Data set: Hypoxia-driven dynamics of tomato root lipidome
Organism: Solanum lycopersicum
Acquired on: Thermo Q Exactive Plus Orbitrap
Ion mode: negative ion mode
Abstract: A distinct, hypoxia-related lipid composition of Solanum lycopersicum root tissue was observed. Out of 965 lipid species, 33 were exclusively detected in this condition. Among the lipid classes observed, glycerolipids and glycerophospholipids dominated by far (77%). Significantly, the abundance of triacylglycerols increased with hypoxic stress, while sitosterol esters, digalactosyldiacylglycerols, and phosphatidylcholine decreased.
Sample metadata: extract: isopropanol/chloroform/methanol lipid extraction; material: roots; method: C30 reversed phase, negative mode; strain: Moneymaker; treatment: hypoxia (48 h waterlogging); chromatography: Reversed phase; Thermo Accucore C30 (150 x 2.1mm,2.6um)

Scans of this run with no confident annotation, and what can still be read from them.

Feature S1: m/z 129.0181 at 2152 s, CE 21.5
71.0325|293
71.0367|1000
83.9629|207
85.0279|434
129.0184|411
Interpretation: Reads as inorganic or metal-containing ion. This scan alone may not settle the call. Estimated probability 0.78. The spectrum may be mixed.

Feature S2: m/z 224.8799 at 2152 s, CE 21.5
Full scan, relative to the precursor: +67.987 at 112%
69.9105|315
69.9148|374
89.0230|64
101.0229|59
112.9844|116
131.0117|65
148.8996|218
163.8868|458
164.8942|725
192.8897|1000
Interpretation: Reads as inorganic or metal-containing ion. Estimated probability 0.80.

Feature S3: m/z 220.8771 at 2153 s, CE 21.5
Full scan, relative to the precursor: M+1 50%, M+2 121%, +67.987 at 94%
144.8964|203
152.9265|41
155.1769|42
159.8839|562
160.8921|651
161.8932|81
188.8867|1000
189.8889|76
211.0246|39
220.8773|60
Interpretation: Reads as inorganic or metal-containing ion. Estimated probability 0.80.

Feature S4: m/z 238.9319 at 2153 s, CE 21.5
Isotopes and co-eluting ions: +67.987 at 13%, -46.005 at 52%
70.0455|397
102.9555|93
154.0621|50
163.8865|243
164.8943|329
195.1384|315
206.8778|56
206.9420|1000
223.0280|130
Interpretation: Reads as inorganic or metal-containing ion. Estimated probability 0.80.

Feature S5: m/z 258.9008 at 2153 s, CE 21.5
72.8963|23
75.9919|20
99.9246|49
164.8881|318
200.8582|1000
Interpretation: Reads as inorganic or metal-containing ion. This scan alone may not settle the call. Estimated probability 0.78.

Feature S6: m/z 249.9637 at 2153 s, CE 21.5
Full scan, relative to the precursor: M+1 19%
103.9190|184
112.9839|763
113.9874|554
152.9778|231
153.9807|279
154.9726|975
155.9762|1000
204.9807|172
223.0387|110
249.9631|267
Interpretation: Reads as inorganic or metal-containing ion. Estimated probability 0.80.

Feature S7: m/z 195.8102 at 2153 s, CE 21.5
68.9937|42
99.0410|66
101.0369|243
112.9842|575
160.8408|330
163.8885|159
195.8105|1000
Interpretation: Reads as inorganic or metal-containing ion. Estimated probability 0.80.

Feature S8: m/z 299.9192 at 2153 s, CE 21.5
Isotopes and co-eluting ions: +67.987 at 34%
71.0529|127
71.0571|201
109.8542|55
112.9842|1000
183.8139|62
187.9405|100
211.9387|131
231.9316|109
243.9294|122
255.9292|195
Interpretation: Reads as inorganic or metal-containing ion. Estimated probability 0.80.
